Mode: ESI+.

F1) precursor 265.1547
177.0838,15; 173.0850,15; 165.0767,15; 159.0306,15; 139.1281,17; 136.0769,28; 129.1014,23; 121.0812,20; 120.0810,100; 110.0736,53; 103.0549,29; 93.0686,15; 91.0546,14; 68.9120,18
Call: Fragments with one fitting formula: 120.0810 C8H10N+, 103.0549 C8H7+, 91.0546 C7H7+. Commonly read as 120.0810 (phenylalanine immonium), though other structures fit. tR 151 s.

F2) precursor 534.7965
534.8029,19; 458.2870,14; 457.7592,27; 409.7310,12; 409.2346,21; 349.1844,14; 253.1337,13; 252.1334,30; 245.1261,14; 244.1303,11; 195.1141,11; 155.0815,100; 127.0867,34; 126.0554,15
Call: Fragments with one fitting formula: 126.0554 C6H8NO2+. tR 157 s.

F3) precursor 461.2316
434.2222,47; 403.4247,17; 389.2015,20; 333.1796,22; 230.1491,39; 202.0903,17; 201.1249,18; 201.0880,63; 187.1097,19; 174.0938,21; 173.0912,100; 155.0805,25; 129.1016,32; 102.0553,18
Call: Mass differences fit HCN to 434.2222. Fragments with one fitting formula: 173.0912 C7H13N2O3+, 102.0553 C4H8NO2+. tR 159 s.

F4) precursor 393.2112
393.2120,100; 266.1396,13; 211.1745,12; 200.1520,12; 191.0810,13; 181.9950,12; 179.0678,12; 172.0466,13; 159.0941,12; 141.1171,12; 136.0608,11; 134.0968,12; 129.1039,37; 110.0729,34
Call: Fragments with one fitting formula: 134.0968 C9H12N+. tR 173 s.

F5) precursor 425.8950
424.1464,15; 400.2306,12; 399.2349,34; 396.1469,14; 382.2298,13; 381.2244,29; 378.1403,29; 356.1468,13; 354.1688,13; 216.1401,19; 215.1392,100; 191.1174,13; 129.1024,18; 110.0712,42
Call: Fragments with one fitting formula: 129.1024 C6H13N2O+. tR 183 s.

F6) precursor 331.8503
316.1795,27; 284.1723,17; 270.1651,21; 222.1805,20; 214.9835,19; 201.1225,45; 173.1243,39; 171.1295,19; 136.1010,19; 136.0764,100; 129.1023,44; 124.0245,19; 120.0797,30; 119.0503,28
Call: No confident match or formula. tR 189 s.

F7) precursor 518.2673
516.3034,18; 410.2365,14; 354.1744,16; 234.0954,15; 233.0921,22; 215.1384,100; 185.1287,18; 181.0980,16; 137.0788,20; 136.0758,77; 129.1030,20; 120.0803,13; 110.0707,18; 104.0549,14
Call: Fragments with one fitting formula: 136.0758 C8H10NO+, 129.1030 C6H13N2O+, 120.0803 C8H10N+, 110.0707 C5H8N3+. Commonly read as 136.0758 (tyrosine immonium), 110.0707 (histidine immonium), though other structures fit. tR 193 s.

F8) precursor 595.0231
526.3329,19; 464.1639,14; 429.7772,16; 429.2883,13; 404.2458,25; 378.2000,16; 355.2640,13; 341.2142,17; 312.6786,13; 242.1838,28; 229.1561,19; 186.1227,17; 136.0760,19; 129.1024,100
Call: Fragments with one fitting formula: 136.0760 C8H10NO+, 129.1024 C6H13N2O+. Commonly read as 136.0760 (tyrosine immonium), though other structures fit. tR 246 s.

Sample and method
Organism listed for the study: Pseudomonas aeruginosa group
MS platform: maXis
Health: cystic fibrosis
Material: sputum (uncultured)
Data set: WinCF pH Experiments
